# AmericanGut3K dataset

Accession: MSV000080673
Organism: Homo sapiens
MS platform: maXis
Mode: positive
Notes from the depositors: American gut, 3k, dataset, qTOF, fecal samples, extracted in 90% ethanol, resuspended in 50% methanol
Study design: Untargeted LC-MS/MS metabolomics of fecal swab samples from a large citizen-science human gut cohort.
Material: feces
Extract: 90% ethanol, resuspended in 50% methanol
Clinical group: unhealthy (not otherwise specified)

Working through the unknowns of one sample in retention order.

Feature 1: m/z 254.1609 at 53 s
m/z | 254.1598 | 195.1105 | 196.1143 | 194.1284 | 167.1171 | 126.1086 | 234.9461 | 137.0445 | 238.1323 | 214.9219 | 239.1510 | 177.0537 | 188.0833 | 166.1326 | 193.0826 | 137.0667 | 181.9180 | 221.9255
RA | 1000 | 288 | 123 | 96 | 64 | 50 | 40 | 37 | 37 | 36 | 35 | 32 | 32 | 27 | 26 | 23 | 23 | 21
ann | C11H20N5O2+ precursor | C8H13N5O+• | - | C10H16N3O+ (CH4N2O lost) | C9H15N2O+ (C2H5N3O lost) | - | - | C5H5N4O+ | - | - | - | - | - | C9H16N3+ (C2H4N2O2 lost) | - | - | - | -
Call: Ion C11H20N5O2+, likely [M+H]+ of C11H19N5O2; structure open. Class: Carboxylic acids and derivatives. This scan alone may not settle the call. Estimated probability 0.92.
Ranked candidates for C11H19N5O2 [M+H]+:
  Verpacamide A, NC(N)=NCCCC1NC(=O)C2CCCN2C1=O: 46%
  none of these: 54%

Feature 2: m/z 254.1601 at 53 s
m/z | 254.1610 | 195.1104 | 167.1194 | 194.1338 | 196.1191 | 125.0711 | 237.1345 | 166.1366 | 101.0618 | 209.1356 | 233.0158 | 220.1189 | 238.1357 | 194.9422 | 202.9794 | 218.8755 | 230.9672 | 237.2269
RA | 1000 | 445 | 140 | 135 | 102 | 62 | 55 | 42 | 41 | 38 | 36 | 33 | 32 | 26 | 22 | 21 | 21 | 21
ann | C11H20N5O2+ precursor | C8H13N5O+• | - | - | C8H14N5O+ (C3H6O lost) | C6H9N2O+ | C11H17N4O2+ (NH3 lost) | - | - | - | - | C10H14N5O+ (CH6O lost) | - | - | - | - | - | -
Call: Tentative composition C11H20N5O2+. This scan alone may not settle the call. Estimated probability 0.63.
Ranked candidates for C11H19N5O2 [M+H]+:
  Verpacamide A, NC(N)=NCCCC1NC(=O)C2CCCN2C1=O: 35%
  none of these: 65%

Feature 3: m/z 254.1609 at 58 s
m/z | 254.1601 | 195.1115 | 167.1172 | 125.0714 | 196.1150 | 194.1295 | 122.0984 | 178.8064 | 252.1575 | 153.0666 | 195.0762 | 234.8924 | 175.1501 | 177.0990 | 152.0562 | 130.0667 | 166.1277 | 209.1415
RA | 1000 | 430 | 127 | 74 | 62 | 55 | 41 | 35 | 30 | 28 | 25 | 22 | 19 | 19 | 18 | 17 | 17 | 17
ann | - | C10H15N2O2+ (CH5N3 lost) | C9H15N2O+ (C2H5N3O lost) | C6H9N2O+ | - | - | - | - | - | - | - | - | - | - | C5H6N5O+ | - | - | -
Call: Ion C11H20N5O2+, likely [M+H]+ of C11H19N5O2; structure open. Class: Carboxylic acids and derivatives. This scan alone may not settle the call. Estimated probability 0.92.
Ranked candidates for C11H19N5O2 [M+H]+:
  Verpacamide A, NC(N)=NCCCC1NC(=O)C2CCCN2C1=O: 46%
  none of these: 54%

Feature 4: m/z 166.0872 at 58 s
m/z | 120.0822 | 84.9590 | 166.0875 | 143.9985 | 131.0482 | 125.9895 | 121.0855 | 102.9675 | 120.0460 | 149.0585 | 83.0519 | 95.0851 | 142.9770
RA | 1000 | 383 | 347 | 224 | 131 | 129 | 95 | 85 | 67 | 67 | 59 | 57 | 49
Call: Mass differences fit CH2O2 to 120.0822. By mass alone: 95.0851 C7H11+.

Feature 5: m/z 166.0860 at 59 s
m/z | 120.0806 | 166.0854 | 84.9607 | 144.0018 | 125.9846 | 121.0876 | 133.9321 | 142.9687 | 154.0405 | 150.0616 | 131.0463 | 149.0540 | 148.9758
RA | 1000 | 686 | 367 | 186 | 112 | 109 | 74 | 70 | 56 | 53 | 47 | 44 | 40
ann | C8H10N+ phenylalanine immonium | C9H12NO2+ precursor | - | - | - | C8H11N+• | - | - | - | - | - | - | -
Call: Phenylalanine, NC(Cc1ccccc1)C(=O)O; C9H11NO2, [M+H]+. No standard was run. Class: Carboxylic acids and derivatives. This scan alone may not settle the call. Estimated probability 0.92.
Ranked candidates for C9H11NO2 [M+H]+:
  Phenylalanine, NC(Cc1ccccc1)C(=O)O: 92%
  none of these: 8%

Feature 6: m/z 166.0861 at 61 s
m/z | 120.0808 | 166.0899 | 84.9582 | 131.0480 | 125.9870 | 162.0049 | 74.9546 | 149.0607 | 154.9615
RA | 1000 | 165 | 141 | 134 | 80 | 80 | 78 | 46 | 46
ann | C8H10N+ phenylalanine immonium | - | - | C9H7O+ (H2O + NH3 lost) | - | - | - | - | -
Call: Phenylalanine, NC(Cc1ccccc1)C(=O)O; C9H11NO2, [M+H]+. No standard was run. Class: Carboxylic acids and derivatives. This scan alone may not settle the call. Estimated probability 0.92.
Ranked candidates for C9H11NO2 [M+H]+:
  Phenylalanine, NC(Cc1ccccc1)C(=O)O: 92%
  none of these: 8%

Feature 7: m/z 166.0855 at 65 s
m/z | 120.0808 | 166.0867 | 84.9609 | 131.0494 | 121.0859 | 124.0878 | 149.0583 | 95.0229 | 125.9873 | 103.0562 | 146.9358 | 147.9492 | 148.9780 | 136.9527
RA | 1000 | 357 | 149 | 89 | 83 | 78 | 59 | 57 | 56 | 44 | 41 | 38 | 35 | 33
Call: Mass differences fit CH2O2 to 120.0808. By mass alone: 120.0808 C8H10N+. Commonly read as 120.0808 (phenylalanine immonium), though other structures fit.

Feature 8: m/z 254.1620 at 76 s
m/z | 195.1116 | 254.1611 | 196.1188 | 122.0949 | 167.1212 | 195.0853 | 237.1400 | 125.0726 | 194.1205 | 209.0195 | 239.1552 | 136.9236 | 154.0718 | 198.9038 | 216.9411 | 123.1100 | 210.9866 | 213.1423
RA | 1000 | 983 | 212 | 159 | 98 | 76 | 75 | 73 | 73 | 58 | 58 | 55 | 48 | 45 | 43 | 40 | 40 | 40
ann | C10H15N2O2+ (CH5N3 lost) | C11H20N5O2+ precursor | C8H14N5O+ (C3H6O lost) | - | - | - | - | - | - | - | - | - | C5H8N5O+ | - | - | - | - | -
Call: Tentative composition C11H20N5O2+. This scan alone may not settle the call. Estimated probability 0.61.
Ranked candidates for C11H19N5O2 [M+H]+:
  Verpacamide A, NC(N)=NCCCC1NC(=O)C2CCCN2C1=O: 37%
  none of these: 63%

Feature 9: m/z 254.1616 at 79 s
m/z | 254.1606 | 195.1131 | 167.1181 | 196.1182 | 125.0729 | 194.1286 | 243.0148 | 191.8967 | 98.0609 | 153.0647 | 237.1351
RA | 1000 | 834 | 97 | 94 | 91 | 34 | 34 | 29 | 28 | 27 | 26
ann | C11H20N5O2+ precursor | C10H15N2O2+ (CH5N3 lost) | C9H15N2O+ (C2H5N3O lost) | - | - | C10H16N3O+ (CH4N2O lost) | - | - | - | - | -
Call: Tentatively Verpacamide A, NC(N)=NCCCC1NC(=O)C2CCCN2C1=O or a related isomer (C11H19N5O2, [M+H]+). Class: Carboxylic acids and derivatives. Estimated probability 0.57.
Ranked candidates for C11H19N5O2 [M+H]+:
  Verpacamide A, NC(N)=NCCCC1NC(=O)C2CCCN2C1=O: 57%
  none of these: 43%

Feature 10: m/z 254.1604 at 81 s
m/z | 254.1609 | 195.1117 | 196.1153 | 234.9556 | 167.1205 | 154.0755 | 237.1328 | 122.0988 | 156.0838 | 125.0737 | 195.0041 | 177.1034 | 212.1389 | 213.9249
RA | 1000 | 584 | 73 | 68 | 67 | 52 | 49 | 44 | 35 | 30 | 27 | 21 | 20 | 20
ann | C11H20N5O2+ precursor | C10H15N2O2+ (CH5N3 lost) | - | - | - | - | - | - | - | - | - | - | - | -
Call: Tentatively Verpacamide A, NC(N)=NCCCC1NC(=O)C2CCCN2C1=O or a related isomer (C11H19N5O2, [M+H]+). Class: Carboxylic acids and derivatives. This scan alone may not settle the call. Estimated probability 0.57.
Ranked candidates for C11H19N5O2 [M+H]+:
  Verpacamide A, NC(N)=NCCCC1NC(=O)C2CCCN2C1=O: 57%
  none of these: 43%

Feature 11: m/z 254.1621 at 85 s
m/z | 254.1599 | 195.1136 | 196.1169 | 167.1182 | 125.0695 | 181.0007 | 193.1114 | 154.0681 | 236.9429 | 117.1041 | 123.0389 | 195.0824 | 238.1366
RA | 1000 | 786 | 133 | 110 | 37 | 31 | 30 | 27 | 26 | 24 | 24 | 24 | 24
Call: Tentative composition C11H20N5O2+. This scan alone may not settle the call.

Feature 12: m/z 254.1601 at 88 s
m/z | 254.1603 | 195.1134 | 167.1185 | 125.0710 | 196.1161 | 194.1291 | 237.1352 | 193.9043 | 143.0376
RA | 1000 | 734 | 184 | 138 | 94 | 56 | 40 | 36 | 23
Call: Tentative composition C10H24NO6+. This spectrum alone may not be enough to confirm it. Some main peaks are unassigned, so the spectrum may be mixed.

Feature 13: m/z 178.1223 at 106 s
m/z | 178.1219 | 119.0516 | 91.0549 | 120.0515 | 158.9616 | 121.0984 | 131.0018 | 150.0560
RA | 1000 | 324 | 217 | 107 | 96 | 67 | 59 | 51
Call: The ion is C11H16NO+. This scan alone may not settle the call.

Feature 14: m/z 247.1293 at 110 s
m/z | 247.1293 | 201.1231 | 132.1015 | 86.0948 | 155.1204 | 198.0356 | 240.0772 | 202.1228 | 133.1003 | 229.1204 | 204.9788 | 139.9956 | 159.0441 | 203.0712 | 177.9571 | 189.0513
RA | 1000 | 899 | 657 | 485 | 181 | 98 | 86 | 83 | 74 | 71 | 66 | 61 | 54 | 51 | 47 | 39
ann | C10H19N2O5+ precursor | C9H17N2O3+ (CH2O2 lost) | C6H14NO2+ | - | - | - | - | - | - | - | - | - | - | - | - | -
Call: Ion C10H19N2O5+, likely [M+H]+ of C10H18N2O5; structure open. This scan alone may not settle the call. Estimated probability 0.70.
Ranked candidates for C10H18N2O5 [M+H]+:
  Asp-Ile, CCC(C)C(NC(=O)C(N)CC(=O)O)C(=O)O: 8%
  Ile-Asp, CCC(C)C(N)C(=O)NC(CC(=O)O)C(=O)O: 5%
  Leu-Asp, CC(C)CC(N)C(=O)NC(CC(=O)O)C(=O)O: 4%
  none of these: 83%

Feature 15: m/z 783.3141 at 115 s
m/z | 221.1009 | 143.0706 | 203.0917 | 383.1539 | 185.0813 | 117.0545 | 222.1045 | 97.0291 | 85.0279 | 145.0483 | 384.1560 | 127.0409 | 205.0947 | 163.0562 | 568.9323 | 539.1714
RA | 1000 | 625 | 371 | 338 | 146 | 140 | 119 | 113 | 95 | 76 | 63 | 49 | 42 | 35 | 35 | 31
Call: By mass alone: 117.0545 C5H9O3+, 85.0279 C4H5O2+.

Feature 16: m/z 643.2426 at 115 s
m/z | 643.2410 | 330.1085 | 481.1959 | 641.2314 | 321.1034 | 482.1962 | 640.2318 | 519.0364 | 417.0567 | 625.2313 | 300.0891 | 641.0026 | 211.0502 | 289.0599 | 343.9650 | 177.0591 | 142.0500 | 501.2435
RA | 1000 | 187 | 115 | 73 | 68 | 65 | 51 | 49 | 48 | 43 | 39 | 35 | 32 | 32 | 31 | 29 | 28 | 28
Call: Mass differences fit H2O to 625.2313. By mass alone: 142.0500 C6H8NO3+.

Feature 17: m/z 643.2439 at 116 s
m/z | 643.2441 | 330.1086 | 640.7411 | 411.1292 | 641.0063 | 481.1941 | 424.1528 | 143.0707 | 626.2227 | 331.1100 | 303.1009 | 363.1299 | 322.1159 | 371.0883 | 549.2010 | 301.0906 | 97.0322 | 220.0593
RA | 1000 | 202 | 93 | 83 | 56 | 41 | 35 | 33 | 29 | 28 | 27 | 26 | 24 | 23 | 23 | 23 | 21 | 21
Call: No annotation.

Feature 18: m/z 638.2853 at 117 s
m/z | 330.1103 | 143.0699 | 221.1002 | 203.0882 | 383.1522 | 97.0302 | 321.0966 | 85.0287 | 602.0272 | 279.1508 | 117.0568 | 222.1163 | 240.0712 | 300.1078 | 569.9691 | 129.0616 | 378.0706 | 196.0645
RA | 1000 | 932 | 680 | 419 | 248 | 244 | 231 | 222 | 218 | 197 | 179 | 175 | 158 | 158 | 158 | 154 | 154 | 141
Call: By mass alone: 143.0699 C7H11O3+, 85.0287 C4H5O2+.

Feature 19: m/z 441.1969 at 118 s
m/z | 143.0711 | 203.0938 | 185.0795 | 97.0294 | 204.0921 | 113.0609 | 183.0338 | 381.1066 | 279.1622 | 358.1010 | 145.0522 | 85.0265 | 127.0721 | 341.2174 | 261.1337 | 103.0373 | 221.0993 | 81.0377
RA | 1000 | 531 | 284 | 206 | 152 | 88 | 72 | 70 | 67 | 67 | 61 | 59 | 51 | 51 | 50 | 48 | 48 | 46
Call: Tentative composition C18H33O12+. This scan alone may not settle the call.

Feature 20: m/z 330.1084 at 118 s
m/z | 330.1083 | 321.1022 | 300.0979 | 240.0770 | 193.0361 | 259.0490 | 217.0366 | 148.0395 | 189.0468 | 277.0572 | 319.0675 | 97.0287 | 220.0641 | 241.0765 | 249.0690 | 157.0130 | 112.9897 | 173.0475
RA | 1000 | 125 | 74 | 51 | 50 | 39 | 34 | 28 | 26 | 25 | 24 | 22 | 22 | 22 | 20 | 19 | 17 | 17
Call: Mass differences fit CH2O to 300.0979. By mass alone: 157.0130 C6H5O5+, 97.0287 C5H5O2+.

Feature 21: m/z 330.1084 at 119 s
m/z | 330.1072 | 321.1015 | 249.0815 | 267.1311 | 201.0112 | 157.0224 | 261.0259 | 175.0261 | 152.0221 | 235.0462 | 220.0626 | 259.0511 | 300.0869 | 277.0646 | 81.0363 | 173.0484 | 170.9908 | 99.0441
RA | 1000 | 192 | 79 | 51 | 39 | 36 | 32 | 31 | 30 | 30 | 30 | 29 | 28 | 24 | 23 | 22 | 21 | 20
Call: By mass alone: 99.0441 C5H7O2+.

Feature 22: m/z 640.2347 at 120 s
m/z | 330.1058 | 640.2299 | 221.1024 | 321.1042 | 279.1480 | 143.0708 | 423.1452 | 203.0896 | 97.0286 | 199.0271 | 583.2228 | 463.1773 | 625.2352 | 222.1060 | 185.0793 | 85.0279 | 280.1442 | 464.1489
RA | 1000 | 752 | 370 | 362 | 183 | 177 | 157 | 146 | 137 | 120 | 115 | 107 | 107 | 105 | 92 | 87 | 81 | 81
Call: By mass alone: 97.0286 C5H5O2+, 85.0279 C4H5O2+.

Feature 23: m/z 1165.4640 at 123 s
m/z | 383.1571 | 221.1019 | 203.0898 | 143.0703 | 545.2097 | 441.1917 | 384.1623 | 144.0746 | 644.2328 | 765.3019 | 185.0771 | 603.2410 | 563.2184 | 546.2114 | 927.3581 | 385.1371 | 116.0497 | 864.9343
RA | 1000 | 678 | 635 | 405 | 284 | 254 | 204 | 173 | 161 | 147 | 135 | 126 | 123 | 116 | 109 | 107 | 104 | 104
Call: By mass alone: 143.0703 C7H11O3+, 116.0497 C8H6N+.

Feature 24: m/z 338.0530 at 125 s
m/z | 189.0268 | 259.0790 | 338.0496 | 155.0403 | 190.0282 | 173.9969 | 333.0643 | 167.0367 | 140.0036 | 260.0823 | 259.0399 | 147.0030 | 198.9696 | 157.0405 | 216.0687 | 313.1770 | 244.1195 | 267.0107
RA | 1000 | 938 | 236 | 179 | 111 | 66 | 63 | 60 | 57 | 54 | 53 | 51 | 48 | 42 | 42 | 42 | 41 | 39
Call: No annotation.

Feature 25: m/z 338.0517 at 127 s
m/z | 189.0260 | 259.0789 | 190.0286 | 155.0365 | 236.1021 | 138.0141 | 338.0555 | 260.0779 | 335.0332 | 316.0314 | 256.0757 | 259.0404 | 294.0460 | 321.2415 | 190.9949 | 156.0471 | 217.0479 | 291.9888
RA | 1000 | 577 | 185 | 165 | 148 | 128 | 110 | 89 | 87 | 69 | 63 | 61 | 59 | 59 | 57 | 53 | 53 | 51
ann | C5H9N4S2+ | C8H15N6S2+ (HNO2S lost) | - | - | - | - | C8H16N7O2S3+ precursor | - | - | - | - | - | - | - | - | - | - | -
Call: [M+H]+ of C8H15N7O2S3; best candidate, uncertain: famotidine, NC(N)=Nc1nc(CSCCC(N)=NS(N)(=O)=O)cs1. Class: Azoles. This scan alone may not settle the call. Estimated probability 0.52.
Ranked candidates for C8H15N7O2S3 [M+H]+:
  famotidine, NC(N)=Nc1nc(CSCCC(N)=NS(N)(=O)=O)cs1: 52%
  NOS(=O)N=C(N)CCSCc1csc(N=C(N)N)n1: 6%
  none of these: 42%
